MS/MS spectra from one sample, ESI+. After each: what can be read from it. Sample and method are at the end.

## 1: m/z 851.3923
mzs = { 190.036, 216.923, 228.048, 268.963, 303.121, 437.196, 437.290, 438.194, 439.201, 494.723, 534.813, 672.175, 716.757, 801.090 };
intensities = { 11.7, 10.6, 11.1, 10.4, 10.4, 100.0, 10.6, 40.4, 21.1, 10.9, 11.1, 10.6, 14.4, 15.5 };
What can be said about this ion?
Tentatively Dimethyldibenzylidene sorbitol, Cc1ccc(C2OC3COC(c4ccc(C)c(C)c4)OC3C(C(O)CO)O2)cc1C or a related isomer (C24H30O6, [2M+Na]+). This ion alone may not settle the call. RT 322 s.

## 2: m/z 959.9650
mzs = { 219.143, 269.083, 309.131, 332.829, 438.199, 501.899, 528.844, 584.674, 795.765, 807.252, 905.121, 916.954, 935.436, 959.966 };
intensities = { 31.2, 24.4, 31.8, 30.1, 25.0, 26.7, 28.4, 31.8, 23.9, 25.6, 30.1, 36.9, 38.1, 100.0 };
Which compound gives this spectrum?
Precursor loses HNCO to 916.954. RT 323 s.

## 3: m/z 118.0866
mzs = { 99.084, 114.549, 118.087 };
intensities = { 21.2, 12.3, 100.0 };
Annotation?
Ion formula probably C5H12NO2+. This scan alone may not settle the call. RT 342 s.

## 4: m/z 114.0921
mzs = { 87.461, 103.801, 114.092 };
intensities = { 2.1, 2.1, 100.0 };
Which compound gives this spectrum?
Composition C6H12NO+; not identified further. This scan alone may not settle the call. RT 343 s.

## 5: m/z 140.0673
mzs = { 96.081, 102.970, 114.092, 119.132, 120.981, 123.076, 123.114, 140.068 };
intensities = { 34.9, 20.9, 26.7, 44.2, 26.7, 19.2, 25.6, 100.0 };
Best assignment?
Ion formula probably C5H11NNaO2+. This ion alone may not settle the call. RT 345 s.

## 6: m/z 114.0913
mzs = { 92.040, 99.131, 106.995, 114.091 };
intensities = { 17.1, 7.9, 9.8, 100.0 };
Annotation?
Composition C6H12NO+; not identified further. RT 346 s.

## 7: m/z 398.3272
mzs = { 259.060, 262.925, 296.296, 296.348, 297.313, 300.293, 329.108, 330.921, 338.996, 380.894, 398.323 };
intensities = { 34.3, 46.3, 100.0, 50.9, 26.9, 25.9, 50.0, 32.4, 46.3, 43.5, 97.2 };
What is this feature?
Ion formula probably C23H44NO4+. This scan alone may not settle the call. RT 356 s.

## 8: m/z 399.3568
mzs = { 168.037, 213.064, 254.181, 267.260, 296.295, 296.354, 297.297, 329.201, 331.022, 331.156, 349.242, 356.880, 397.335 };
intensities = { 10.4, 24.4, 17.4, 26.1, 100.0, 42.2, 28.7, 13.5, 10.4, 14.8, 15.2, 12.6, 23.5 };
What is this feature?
Ion formula probably C23H47N2O3+. RT 359 s.

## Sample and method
MS platform: maXis
Study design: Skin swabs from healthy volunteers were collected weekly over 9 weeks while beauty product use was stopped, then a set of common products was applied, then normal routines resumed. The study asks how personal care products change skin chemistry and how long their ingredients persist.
Method: C18 positive ESI, maXis Q-TOF
Run type: blank
Dataset: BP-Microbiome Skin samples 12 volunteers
